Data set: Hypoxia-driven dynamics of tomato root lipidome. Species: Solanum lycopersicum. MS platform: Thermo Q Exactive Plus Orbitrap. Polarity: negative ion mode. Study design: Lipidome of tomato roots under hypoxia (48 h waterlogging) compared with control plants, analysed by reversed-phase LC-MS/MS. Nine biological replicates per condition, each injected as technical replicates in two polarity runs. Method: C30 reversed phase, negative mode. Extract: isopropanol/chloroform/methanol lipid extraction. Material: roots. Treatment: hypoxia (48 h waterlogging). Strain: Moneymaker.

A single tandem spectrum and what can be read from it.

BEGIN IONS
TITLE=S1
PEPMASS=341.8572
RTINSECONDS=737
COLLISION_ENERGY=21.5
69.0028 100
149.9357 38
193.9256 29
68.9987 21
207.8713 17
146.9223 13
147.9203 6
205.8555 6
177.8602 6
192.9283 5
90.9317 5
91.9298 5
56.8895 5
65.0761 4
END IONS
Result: Reads as inorganic or metal-containing ion.
